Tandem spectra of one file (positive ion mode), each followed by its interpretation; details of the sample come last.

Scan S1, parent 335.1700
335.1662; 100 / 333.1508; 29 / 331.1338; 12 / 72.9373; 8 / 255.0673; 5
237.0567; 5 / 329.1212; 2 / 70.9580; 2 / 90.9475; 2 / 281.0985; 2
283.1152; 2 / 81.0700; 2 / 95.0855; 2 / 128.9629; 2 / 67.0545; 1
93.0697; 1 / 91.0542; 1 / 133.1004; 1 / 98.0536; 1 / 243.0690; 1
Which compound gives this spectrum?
Small ions: 95.0855 C7H11+, 93.0697 C7H9+, 81.0700 C6H9+, 67.0545 C5H7+. No confident formula. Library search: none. It comes off at 7.9 min.

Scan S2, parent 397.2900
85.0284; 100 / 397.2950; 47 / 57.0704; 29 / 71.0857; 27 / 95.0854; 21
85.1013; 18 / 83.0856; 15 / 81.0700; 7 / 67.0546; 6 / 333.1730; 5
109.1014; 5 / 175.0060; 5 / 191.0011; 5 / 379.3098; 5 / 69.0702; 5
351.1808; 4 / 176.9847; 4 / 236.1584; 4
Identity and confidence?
Small ions: 95.0854 C7H11+, 85.1013 C6H13+, 85.0284 C4H5O2+, 83.0856 C6H11+, 81.0700 C6H9+, 71.0857 C5H11+, 67.0546 C5H7+, 57.0704 C4H9+. Candidate ion formulas, none certain: C18H41N2O7+ 0.11. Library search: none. It comes off at 8.2 min.

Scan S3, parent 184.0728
184.0730; 100 precursor / 86.0964; 48 C5H12N+ / 124.9996; 31 C2H6O4P+ / 60.0812; 12 C3H10N+ / 118.9671; 7
120.9648; 4 / 98.9841; 2 H4O4P+
Which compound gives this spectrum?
The ion is C5H15NO4P+. (p = 1.00). It comes off at 8.5 min.
Structure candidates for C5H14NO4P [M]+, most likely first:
47% Phosphocholine, C[N+](C)(C)CCOP(=O)([O-])O
53% not listed

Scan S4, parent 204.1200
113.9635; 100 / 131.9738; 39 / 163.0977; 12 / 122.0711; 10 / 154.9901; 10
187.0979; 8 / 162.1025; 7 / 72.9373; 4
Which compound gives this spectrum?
Small ions: 122.0711 C6H8N3+. No confident formula. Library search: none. It comes off at 9.1 min.

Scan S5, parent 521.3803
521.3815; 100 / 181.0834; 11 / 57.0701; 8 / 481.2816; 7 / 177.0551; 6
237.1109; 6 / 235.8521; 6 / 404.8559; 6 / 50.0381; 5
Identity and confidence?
Tentative composition C29H54NaO6+. It comes off at 9.2 min.

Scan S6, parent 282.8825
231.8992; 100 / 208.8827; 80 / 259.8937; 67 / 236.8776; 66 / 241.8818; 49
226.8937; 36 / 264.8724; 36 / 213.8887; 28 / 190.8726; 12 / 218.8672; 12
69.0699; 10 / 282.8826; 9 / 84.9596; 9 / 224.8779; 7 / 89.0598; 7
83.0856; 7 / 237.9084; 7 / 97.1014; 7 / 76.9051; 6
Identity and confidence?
Likely inorganic or metal-containing ion. (p = 0.80). It comes off at 12.0 min.

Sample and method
Species: Mus musculus
Acquired on: Q Exactive
Preparation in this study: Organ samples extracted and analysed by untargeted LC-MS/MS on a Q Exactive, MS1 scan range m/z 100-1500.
Run details: sex: female
Study: ABX 3D Mouse Plates 22-28
